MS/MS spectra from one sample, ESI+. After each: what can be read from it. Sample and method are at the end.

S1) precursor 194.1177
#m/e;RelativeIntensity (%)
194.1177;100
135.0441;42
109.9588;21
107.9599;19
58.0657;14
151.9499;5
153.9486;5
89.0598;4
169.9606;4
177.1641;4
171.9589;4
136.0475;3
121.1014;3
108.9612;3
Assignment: C11H16NO2+; most likely C11H15NO2 as [M+H]+. No structure assigned. Estimated probability 0.88. Eluted at 203 s.
Annotated peaks: 194.1177 precursor; 135.0441 C8H7O2+ (C3H9N lost); 121.1014 C9H13+ (C2H3NO2 lost); 58.0657 C3H8N+

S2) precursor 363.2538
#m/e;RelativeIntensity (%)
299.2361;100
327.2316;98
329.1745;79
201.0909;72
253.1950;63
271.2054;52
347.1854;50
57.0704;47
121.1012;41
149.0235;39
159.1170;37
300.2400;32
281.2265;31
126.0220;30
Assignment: C22H35O4+; most likely C22H34O4 as [M+H]+. No structure assigned. Class: Steroids and steroid derivatives. Estimated probability 0.77. Eluted at 204 s.
Candidates for C22H34O4 [M+H]+, with the chance of each: CC(C(=O)O)C1CCC2C3CCC4CC(O)CCC4(C)C3C(=O)CC12C (20%); CC1CCC2C3CCC(C(C)C(=O)O)C3(C)CC(=O)C23CCCC(C1)O3 (7%); CC1C(=O)OC2CC3C4CCC5CC(O)C(O)CC5(C)C4CCC3(C)C21 (6%); something else (67%)
Annotated peaks: 327.2316 C22H31O2+ (2 H2O lost); 299.2361 C21H31O+ (CH2O2 + H2O lost); 281.2265 C21H29+ (CH6O4 lost); 271.2054 C19H27O+ (C3H8O3 lost); 253.1950 C19H25+; 159.1170 C12H15+; 149.0235 C8H5O3+; 121.1012 C9H13+; 57.0704 C4H9+

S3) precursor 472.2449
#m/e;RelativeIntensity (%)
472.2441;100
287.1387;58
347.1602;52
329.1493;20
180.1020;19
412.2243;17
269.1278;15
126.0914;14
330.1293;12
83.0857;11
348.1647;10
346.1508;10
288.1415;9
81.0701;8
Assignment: Tentative composition C25H34N3O6+. Estimated probability 0.59. Eluted at 209 s.
Annotated peaks: 472.2441 precursor; 412.2243 C23H30N3O4+ (C2H4O2 lost); 347.1602 C18H23N2O5+; 346.1508 C18H22N2O5+•; 329.1493 C18H21N2O4+; 287.1387 C16H19N2O3+; 269.1278 C16H17N2O2+; 180.1020 C10H14NO2+; 126.0914 C7H12NO+; 83.0857 C6H11+; 81.0701 C6H9+

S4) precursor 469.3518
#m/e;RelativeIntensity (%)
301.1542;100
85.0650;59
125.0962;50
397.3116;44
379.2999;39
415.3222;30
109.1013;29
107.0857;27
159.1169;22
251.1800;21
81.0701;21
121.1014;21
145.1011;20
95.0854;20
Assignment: C27H49O6+; most likely C27H48O6 as [M+H]+. No structure assigned. Class: Steroids and steroid derivatives. This scan alone may not settle the call. Estimated probability 0.83. Eluted at 217 s.
Annotated peaks: 415.3222 C27H43O3+ (3 H2O lost); 397.3116 C27H41O2+ (H8O4 lost); 379.2999 C27H39O+ (H10O5 lost); 251.1800 C19H23+; 159.1169 C12H15+; 145.1011 C11H13+; 125.0962 C8H13O+; 121.1014 C9H13+; 109.1013 C8H13+; 107.0857 C8H11+; 95.0854 C7H11+; 85.0650 C5H9O+; 81.0701 C6H9+

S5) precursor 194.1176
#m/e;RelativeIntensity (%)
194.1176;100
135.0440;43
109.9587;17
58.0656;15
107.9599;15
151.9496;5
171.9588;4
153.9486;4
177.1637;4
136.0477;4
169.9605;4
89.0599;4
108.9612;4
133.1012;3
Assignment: C11H16NO2+; most likely C11H15NO2 as [M+H]+. No structure assigned. Estimated probability 0.89. Eluted at 217 s.
Annotated peaks: 194.1176 precursor; 135.0440 C8H7O2+ (C3H9N lost); 133.1012 C10H13+ (CH3NO2 lost); 58.0656 C3H8N+

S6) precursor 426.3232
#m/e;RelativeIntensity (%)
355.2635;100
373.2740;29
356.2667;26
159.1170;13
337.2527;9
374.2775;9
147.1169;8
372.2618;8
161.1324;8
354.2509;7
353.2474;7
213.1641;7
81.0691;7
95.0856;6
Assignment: [M+NH4]+ of C24H40O5, probably Muricholic acid, CC(CCC(=O)O)C1CCC2C3C(O)C(O)C4CC(O)CCC4(C)C3CCC12C. Class: Steroids and steroid derivatives. Estimated probability 0.72. Eluted at 221 s.
Candidates for C24H40O5 [M+NH4]+, with the chance of each: Muricholic acid, CC(CCC(=O)O)C1CCC2C3C(O)C(O)C4CC(O)CCC4(C)C3CCC12C (72%); CC(CCC(=O)O)C1CCC2C3C(O)CC4CC(O)CCC4(C)C3C(O)CC12C (5%); something else (23%)
Annotated peaks: 373.2740 C24H37O3+ (2 H2O + NH3 lost); 355.2635 C24H35O2+ (H9NO3 lost); 337.2527 C24H33O+ (H11NO4 lost); 213.1641 C16H21+; 161.1324 C12H17+; 159.1170 C12H15+; 147.1169 C11H15+; 95.0856 C7H11+; 81.0691 C6H9+

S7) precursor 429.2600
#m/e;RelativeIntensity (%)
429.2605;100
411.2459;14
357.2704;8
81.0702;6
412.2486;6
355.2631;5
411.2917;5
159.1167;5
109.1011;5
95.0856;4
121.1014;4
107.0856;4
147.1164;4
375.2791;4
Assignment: C24H38NaO5+; most likely C24H38O5 as [M+Na]+. No structure assigned. This scan alone may not settle the call. Estimated probability 0.72. Eluted at 225 s.
Candidates for C24H38O5 [M+Na]+, with the chance of each: 3beta,7alpha,12alpha-Trihydroxychol-5-en-24-oic Acid, CC(CCC(=O)O)C1CCC2C3C(O)C=C4CC(O)CCC4(C)C3CC(O)C12C (13%); something else (87%)
Annotated peaks: 429.2605 precursor; 159.1167 C12H15+; 147.1164 C11H15+; 121.1014 C9H13+; 109.1011 C8H13+; 107.0856 C8H11+; 95.0856 C7H11+; 81.0702 C6H9+

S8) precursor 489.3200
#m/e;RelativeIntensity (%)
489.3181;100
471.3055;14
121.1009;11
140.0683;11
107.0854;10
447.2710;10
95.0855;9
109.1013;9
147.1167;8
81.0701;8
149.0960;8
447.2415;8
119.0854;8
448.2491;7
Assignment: Tentative composition C29H45O6+. Estimated probability 0.55. Eluted at 225 s.
Annotated peaks: 489.3181 precursor; 447.2710 C26H39O6+ (C3H6 lost); 149.0960 C10H13O+; 147.1167 C11H15+; 121.1009 C9H13+; 119.0854 C9H11+; 109.1013 C8H13+; 107.0854 C8H11+; 95.0855 C7H11+; 81.0701 C6H9+

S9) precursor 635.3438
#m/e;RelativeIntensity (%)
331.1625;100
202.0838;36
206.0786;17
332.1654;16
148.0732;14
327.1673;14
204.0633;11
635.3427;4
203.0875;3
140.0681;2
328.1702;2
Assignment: C33H48N4NaO7+; most likely C33H48N4O7 as [M+Na]+. No structure assigned. This ion alone may not settle the call. Estimated probability 0.73. Eluted at 226 s.
Annotated peaks: 635.3427 precursor; 204.0633 C9H11NNaO3+; 148.0732 C7H11NNaO+

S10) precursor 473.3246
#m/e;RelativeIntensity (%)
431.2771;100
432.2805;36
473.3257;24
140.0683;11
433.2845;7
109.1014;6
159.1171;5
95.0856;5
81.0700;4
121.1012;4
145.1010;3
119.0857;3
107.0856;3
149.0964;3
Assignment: Tentative composition C27H46NaO5+. Estimated probability 0.54. Eluted at 231 s.
Candidates for C27H46O5 [M+Na]+, with the chance of each: CC(C)OC(=O)CCC(C)C1CCC2C3C(O)C(O)C4CC(O)CCC4(C)C3CCC12C (30%); CCCOC(=O)CCC(C)C1CCC2C3C(O)CC4CC(O)CCC4(C)C3CC(O)C12C (4%); CC(C)OC1CC2CC(O)CCC2(C)C2CC(O)C3(C)C(C(C)CCC(=O)O)CCC3C12 (3%); CC(C)OC(=O)CCC(C)C1CCC2C3C(O)CC4CC(O)CCC4(C)C3CC(O)C12C (3%); something else (60%)
Annotated peaks: 473.3257 precursor; 431.2771 C24H40NaO5+ (C3H6 lost); 159.1171 C12H15+; 121.1012 C9H13+; 109.1014 C8H13+; 95.0856 C7H11+; 81.0700 C6H9+

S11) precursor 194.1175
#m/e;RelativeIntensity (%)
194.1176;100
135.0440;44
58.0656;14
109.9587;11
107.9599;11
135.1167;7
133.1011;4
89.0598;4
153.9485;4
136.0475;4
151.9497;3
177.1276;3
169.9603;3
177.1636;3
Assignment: C11H16NO2+; most likely C11H15NO2 as [M+H]+. No structure assigned. Estimated probability 0.88. Eluted at 232 s.
Annotated peaks: 194.1176 precursor; 135.1167 C10H15+ (CHNO2 lost); 135.0440 C8H7O2+ (C3H9N lost); 133.1011 C10H13+ (CH3NO2 lost); 58.0656 C3H8N+

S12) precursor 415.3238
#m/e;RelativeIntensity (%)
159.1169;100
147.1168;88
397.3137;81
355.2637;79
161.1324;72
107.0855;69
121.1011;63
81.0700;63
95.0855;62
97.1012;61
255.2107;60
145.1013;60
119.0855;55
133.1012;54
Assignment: Neutral losses: H2O to 397.3137. Fragments with one fitting formula: 161.1324 C12H17+, 159.1169 C12H15+, 147.1168 C11H15+, 145.1013 C11H13+, 133.1012 C10H13+, 121.1011 C9H13+, 119.0855 C9H11+, 107.0855 C8H11+, 97.1012 C7H13+, 95.0855 C7H11+, 81.0700 C6H9+. Tentative formulas, best first: C24H47O3S+, score 0.38. Eluted at 242 s.

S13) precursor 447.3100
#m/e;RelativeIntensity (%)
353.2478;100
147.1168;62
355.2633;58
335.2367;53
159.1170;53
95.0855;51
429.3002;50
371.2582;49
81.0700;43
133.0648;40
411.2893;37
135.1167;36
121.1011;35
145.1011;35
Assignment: Tentative composition C27H43O5+. This scan alone may not settle the call. Estimated probability 0.88. Eluted at 242 s.
Annotated peaks: 429.3002 C27H41O4+ (H2O lost); 411.2893 C27H39O3+ (2 H2O lost); 371.2582 C24H35O3+ (C3H8O2 lost); 355.2633 C24H35O2+ (C3H8O3 lost); 353.2478 C24H33O2+ (C3H10O3 lost); 335.2367 C24H31O+; 159.1170 C12H15+; 147.1168 C11H15+; 145.1011 C11H13+; 135.1167 C10H15+; 133.0648 C9H9O+; 121.1011 C9H13+; 95.0855 C7H11+; 81.0700 C6H9+

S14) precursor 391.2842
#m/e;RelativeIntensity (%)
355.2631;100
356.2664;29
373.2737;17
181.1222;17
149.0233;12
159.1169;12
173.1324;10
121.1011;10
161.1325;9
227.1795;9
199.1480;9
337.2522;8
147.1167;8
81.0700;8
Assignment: [M+H-H2O]+ of C24H40O5; probably cholic acid, CC(CCC(=O)O)C1CCC2C3C(O)CC4CC(O)CCC4(C)C3CC(O)C12C or a near isomer. Class: Steroids and steroid derivatives. Estimated probability 0.74. Eluted at 248 s.
Candidates, with the chance of each: cholic acid, CC(CCC(=O)O)C1CCC2C3C(O)CC4CC(O)CCC4(C)C3CC(O)C12C as [M+H-H2O]+ (35%); CC(CCC(=O)O)C1CCC2C3CCC4CC(O)CCC4(C)C34OC4CC12C as [M+H]+ (4%); 3beta-Hydroxy-11-oxo-5beta-cholan-24-oic Acid, CC(CCC(=O)O)C1CCC2C3CCC4CC(O)CCC4(C)C3C(=O)CC12C as [M+H]+ (4%); CC(CCC(=O)O)C1CCC2C3C(O)CC4CC(O)CCC4(C)C3C(O)CC12C as [M+H-H2O]+ (4%); 3alpha,12alpha,15alpha-Trihydroxy-5beta-cholan-24-oic Acid, CC(CCC(=O)O)C1CC(O)C2C3CCC4CC(O)CCC4(C)C3CC(O)C12C as [M+H-H2O]+ (4%); something else (49%)
Annotated peaks: 373.2737 C24H37O3+ (H2O lost); 355.2631 C24H35O2+ (2 H2O lost); 337.2522 C24H33O+ (3 H2O lost); 227.1795 C17H23+; 199.1480 C15H19+; 181.1222 C11H17O2+; 173.1324 C13H17+; 161.1325 C12H17+; 159.1169 C12H15+; 149.0233 C8H5O3+; 147.1167 C11H15+; 121.1011 C9H13+; 81.0700 C6H9+

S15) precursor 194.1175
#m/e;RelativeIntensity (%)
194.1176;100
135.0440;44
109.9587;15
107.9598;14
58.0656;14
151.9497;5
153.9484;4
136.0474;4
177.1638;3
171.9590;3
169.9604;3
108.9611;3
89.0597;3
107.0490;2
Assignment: C11H16NO2+; most likely C11H15NO2 as [M+H]+. No structure assigned. Class: Benzene and substituted derivatives. Estimated probability 0.90. Eluted at 253 s.
Annotated peaks: 194.1176 precursor; 135.0440 C8H7O2+ (C3H9N lost); 107.0490 C7H7O+ (C4H9NO lost); 58.0656 C3H8N+

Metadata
Source: Rattus norvegicus
Mass spectrometer: Q Exactive
Material: feces
Study: ONR RatStudy
